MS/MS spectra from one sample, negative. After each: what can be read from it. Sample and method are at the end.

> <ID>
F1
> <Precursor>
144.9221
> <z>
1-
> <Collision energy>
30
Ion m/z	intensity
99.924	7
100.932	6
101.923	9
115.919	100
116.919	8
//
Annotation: Reads as inorganic or metal-containing ion. RT 779 s.

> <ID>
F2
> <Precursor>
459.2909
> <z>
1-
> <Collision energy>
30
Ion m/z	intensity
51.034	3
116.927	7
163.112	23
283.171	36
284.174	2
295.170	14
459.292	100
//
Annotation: Unassigned. RT 780 s.

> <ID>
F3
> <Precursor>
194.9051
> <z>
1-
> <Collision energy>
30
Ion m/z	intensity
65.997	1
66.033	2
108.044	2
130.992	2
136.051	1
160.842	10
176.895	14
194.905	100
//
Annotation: Reads as inorganic or metal-containing ion. RT 780 s.

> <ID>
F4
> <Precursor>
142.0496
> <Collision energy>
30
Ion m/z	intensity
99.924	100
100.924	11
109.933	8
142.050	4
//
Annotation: Reads as inorganic or metal-containing ion. The spectrum may be mixed. RT 780 s.

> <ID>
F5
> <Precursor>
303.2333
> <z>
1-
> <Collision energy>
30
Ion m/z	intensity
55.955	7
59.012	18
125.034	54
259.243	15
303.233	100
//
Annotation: Ion formula C20H31O2-; adduct and structure open. May be an in-source fragment. RT 782 s.

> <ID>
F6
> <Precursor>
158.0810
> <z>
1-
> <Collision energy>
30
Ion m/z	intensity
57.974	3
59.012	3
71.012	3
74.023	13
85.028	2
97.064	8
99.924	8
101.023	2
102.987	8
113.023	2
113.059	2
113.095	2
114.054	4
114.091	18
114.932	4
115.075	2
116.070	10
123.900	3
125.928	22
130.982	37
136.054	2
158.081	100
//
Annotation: Ion formula probably C7H12NO3-. RT 782 s.

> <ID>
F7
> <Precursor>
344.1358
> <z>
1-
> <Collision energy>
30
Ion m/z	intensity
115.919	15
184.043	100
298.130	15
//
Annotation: Tentative formulas, best first: C12H26NO8S- 0.25; C15H22NO8- 0.20. Precursor loses CH2O2 to 298.130. RT 782 s.

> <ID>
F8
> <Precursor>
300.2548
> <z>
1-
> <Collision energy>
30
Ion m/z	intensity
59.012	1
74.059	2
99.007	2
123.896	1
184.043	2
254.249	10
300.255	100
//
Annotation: Tentative formulas, best first: C17H34NO3- 0.85. If C17H34NO3-: main product ions: 254.249 C16H32NO-, 99.007 C4H3O3-, 74.059 C3H8NO-, 59.012 C2H3O2-. Precursor loses CH2O2 to 254.249. RT 783 s.

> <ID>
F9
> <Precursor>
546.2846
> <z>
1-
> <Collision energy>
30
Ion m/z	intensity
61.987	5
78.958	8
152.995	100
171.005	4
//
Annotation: Tentatively the lipid LPS 20:3 (C26H46NO9P, [M-H]-). A better scan would help confirm this. RT 783 s.
Assigned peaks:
  78.958 O3P-
  152.995 C3H6O5P-

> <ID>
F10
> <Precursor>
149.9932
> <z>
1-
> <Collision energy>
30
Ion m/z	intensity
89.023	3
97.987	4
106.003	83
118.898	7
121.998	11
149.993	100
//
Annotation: Likely formula C5HN3O3 ([M-H]-, ion C5N3O3-). RT 784 s.
Assigned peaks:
  106.003 C4N3O- (loss of CO2)
  121.998 C4N3O2- (loss of CO)
  149.993 C5N3O3- precursor
Candidates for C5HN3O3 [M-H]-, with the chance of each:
  [1,3]oxazolo[5,4-d]pyrimidine-2,5-dione, O=C1N=CC2=NC(=O)OC2=N1 6%
  [1,2]oxazolo[3,4-d]pyridazine-3,7-dione, O=C1N=NC=C2C(=O)ON=C12 5%
  something else 89%

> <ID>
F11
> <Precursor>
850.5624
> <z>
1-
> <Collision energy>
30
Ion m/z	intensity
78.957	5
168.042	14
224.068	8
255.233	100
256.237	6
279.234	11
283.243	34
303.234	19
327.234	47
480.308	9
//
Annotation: Likely the lipid PC 38:6 (C46H80NO8P, [M+HCOO]-). A better scan would help confirm this. RT 784 s.
Assigned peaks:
  78.957 O3P-
  255.233 C16H31O2-
  283.243 C21H31-
  327.234 C22H31O2-

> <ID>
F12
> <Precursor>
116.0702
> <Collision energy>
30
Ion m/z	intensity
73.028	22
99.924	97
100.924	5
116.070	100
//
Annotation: Ion formula C5H10NO2-; adduct and structure open. The spectrum may be mixed. RT 784 s.

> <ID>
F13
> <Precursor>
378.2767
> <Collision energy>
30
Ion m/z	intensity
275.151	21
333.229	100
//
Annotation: Tentative formulas, best first: C21H36N3O3- 0.08. RT 784 s.

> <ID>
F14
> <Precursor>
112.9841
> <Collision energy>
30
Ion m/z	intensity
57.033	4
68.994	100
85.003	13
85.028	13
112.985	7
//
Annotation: Likely Trifluoroacetic acid, O=C(O)C(F)(F)F (C2HF3O2, [M-H]-). Likely class: Carboxylic acids and derivatives. A better scan would help confirm this. RT 785 s.
Assigned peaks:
  68.994 CF3- (loss of CO2)
  112.985 C2F3O2- precursor
Candidates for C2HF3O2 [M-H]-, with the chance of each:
  Trifluoroacetic acid, O=C(O)C(F)(F)F 77%
  something else 23%

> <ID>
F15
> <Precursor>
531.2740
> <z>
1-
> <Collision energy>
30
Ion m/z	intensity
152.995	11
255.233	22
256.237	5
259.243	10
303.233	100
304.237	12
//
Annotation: Tentatively the lipid LPG 20:4 (C26H45O9P, [M-H]-). RT 785 s.
Assigned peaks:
  152.995 C3H6O5P-
  255.233 C16H31O2-
  259.243 C19H31-
  303.233 C20H31O2-

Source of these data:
Source: Mus musculus
Acquired on: Thermo Q Exactive Orbitrap
Treatment: unilateral ischemia-reperfusion (UIR)
Material: kidney
Time: day 21 after surgery
Strain: C57BL/6
Method: negative mode
This injection: chromatography: Reversed phase; ACQUITY UPLC® HSS T3 column
Data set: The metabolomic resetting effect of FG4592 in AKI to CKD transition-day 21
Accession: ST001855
